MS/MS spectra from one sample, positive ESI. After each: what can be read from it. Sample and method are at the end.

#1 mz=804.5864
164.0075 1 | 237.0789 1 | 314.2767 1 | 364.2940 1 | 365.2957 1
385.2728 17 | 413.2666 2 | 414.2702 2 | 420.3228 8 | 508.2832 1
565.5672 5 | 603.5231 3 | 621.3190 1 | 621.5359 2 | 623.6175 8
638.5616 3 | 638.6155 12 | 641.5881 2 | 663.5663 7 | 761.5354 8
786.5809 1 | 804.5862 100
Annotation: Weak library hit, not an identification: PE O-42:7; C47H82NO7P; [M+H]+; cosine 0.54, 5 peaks. Retention 7.7 min.

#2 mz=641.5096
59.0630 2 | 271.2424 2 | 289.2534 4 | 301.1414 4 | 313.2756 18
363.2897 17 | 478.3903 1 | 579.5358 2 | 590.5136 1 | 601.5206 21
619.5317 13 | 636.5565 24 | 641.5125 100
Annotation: Tentative composition C39H70NaO5+. (p = 0.66). Retention 7.7 min.
Annotated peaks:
- 271.2424 C20H31+
- 289.2534 C20H33O+
- 301.1414 C16H22NaO4+
- 313.2756 C19H37O3+
- 641.5125 C39H70NaO5+ precursor

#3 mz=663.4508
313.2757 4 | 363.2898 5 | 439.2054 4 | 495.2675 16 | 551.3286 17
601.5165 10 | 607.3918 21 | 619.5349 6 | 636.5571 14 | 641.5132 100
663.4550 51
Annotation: Tentative composition C42H64O4P+. Much of the strong signal is not assigned to this ion. Retention 7.7 min.

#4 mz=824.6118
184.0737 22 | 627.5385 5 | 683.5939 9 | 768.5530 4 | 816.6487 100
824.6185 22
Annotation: Tentative composition C47H87NO8P+. Much of the strong signal is not assigned to this ion. Retention 7.7 min.

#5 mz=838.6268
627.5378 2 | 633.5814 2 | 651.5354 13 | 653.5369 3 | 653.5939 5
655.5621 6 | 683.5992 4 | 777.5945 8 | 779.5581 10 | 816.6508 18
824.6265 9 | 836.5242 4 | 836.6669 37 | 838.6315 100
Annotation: Tentative composition C46H90NNaO8P+. This ion alone may not settle the call. Retention 7.7 min.

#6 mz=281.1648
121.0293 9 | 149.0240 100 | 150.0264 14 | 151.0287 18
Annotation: Likely formula C16H22O4 ([M+H]+, ion C16H23O4+). What was isolated is the M+2 isotope of that ion. (p = 0.85). Retention 7.8 min.

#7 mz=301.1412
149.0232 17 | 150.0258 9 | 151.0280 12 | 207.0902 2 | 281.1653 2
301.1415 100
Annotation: Likely formula C16H22O4 ([M+Na]+, ion C16H22NaO4+). Retention 7.8 min.

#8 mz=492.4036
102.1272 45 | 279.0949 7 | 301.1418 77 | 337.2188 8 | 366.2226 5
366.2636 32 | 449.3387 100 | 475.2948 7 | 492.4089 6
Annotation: Tentative composition C30H54NO4+. A better scan would help confirm this. Much of the strong signal is not assigned to this ion. Retention 7.8 min.

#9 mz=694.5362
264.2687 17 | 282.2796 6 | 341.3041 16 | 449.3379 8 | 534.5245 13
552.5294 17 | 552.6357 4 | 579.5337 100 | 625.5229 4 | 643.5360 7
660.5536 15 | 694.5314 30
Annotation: Tentative composition C37H77NO8P+. Retention 7.8 min.

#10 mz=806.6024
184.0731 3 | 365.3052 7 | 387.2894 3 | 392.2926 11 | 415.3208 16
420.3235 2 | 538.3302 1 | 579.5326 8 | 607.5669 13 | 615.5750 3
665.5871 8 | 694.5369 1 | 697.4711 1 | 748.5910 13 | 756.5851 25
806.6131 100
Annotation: Tentative composition C47H85NO7P+. (p = 0.61). Retention 7.8 min.
Annotated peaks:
- 184.0731 C5H15NO4P+
- 365.3052 C23H41O3+
- 387.2894 C25H39O3+
- 392.2926 C20H43NO4P+
- 415.3208 C27H43O3+
- 420.3235 C22H47NO4P+
- 538.3302 C29H49NO6P+
- 607.5669 C39H75O4+ (C8H10NO3P lost)
- 615.5750 C41H75O3+ (C6H10NO4P lost)
- 694.5369 C44H73NO3P+ (C3H12O4 lost)
- 806.6131 C47H85NO7P+ precursor

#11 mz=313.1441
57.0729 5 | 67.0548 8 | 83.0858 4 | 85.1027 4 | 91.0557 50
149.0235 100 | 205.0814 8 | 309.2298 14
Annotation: [M+H]+ of C19H20O4; probably Benzyl butyl phthalate, CCCCOC(=O)c1ccccc1C(=O)OCc1ccccc1 or a near isomer. A better scan would help confirm this. (p = 0.71). Retention 7.8 min.
Annotated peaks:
- 67.0548 C5H7+
- 83.0858 C6H11+
- 149.0235 C8H5O3+ (C11H16O lost)
Candidates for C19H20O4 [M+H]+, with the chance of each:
- Benzyl butyl phthalate, CCCCOC(=O)c1ccccc1C(=O)OCc1ccccc1: 35%
- not listed: 65%

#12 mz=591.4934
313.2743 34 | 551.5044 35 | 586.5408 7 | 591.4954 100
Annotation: Tentative composition C35H68NaO5+. Retention 7.8 min.
Annotated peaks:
- 313.2743 C19H37O3+
- 591.4954 C35H68NaO5+ precursor

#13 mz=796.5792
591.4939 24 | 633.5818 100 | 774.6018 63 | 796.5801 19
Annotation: Likely formula C43H84NO8P ([M+Na]+, ion C43H84NNaO8P+). (p = 0.83). Retention 7.8 min.
Annotated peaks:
- 591.4939 C37H68O3P+
- 796.5801 C43H84NNaO8P+ precursor

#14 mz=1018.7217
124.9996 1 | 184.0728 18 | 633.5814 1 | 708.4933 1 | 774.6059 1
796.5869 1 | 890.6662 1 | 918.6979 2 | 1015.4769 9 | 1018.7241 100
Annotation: Probably PC 54:12, C62H100NO8P, as [M+H]+. (p = 0.90). Retention 7.8 min.
Annotated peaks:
- 124.9996 C2H6O4P+
- 184.0728 C5H15NO4P+
- 633.5814 C41H77O4+
- 1018.7241 C62H101NO8P+ precursor

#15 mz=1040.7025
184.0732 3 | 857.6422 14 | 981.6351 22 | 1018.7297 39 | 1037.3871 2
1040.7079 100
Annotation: Composition C62H100NNaO8P+; not identified further. Retention 7.8 min.

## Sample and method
Organism or sample type: Mus musculus
Method: QTOF positive mode
Time: 1 year old
Sex: male
Material: retinal tissue
Project: Metabolomics Workbench ST000681 - GNPS - Retinal tissue knockout to study efflux of cholesterol (AGCA1/G1 double KO - TY and LysM cre)
Tags: Metabolomics Workbench, ST000681, MS analysis
Repository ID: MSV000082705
